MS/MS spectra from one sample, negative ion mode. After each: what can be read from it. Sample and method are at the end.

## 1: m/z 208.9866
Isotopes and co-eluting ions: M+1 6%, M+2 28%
124.0078 : 999, 96.9699 : 826 = CH2ClO3-, 89.0248 : 556 = C3H5O3-, 78.9593 : 349 = CClO2-, 61.9886 : 325, 79.9574 : 107, 142.9984 : 71 = C5H3O5- (CH3ClO lost), 208.9852 : 54 = C6H6ClO6- precursor, 87.0087 : 50 = C3H3O3-, 59.0141 : 28, 180.0597 : 23
Interpretation: Composition C6H6ClO6-; not identified further. This ion alone may not settle the call. (p = 0.91). Elutes at 74 s. Collision energy 40.

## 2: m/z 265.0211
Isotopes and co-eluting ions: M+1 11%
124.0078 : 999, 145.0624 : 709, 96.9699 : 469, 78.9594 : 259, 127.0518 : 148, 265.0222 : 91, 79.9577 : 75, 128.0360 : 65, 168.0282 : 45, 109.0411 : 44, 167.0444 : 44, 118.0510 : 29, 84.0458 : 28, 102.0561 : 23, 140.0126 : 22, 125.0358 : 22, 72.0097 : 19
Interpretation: No confident match or formula. Elutes at 75 s. Collision energy 40.

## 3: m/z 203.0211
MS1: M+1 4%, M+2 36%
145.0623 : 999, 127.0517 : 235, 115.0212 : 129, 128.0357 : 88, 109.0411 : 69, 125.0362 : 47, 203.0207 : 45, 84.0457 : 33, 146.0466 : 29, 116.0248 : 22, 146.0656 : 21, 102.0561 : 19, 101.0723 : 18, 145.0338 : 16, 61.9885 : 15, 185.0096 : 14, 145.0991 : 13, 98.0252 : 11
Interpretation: Unknown. Elutes at 74 s. Collision energy 40.

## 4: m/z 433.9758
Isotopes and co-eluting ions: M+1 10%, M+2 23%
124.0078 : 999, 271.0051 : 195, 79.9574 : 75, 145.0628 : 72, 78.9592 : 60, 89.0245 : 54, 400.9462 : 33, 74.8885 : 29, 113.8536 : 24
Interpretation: No annotation. Elutes at 74 s. Collision energy 40.

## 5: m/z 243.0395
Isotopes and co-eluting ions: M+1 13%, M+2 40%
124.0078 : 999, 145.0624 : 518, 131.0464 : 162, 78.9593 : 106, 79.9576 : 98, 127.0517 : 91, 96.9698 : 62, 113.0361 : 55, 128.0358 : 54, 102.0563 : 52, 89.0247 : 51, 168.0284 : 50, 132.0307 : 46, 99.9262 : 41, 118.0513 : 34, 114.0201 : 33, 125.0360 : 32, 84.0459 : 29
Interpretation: Mass differences fit H3PO4 to 145.0624. Elutes at 75 s. Collision energy 40.

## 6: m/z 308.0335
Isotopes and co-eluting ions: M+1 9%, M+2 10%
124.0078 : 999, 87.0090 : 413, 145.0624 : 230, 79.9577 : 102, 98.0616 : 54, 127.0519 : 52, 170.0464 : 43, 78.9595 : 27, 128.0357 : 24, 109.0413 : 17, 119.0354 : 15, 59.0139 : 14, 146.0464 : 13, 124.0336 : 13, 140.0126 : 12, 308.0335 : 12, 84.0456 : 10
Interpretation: No annotation. Elutes at 75 s. Collision energy 40.

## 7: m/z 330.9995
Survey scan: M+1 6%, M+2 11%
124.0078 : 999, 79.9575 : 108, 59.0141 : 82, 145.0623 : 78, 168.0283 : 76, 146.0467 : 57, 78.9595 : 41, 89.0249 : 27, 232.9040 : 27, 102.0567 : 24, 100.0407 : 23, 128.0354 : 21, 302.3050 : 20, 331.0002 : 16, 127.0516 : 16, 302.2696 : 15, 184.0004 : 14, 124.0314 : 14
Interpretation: Unassigned. Elutes at 74 s. Collision energy 40.

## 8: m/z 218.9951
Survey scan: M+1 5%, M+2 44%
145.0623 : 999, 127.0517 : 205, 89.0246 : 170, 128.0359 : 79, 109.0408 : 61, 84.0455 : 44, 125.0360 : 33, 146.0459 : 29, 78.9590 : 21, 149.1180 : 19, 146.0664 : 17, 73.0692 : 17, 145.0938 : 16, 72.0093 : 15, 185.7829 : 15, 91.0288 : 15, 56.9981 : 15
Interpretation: Not annotated. Elutes at 74 s. Collision energy 40.

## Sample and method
Sample origin: Mus musculus
Acquired on: Thermo Q Exactive HF hybrid Orbitrap
Preparation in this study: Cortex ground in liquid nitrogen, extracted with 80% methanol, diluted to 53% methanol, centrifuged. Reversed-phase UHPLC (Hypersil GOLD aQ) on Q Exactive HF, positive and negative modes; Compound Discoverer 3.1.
Genotype: Shank3b knockout
Material: anterior cingulate cortex
Sample metadata: sample source: Anterior Cingulate Cortex; treatment: KO; chromatography: Reversed phase; Thermo Hypersil GOLD aQ (100 x 2.1mm,1.9um)
Project: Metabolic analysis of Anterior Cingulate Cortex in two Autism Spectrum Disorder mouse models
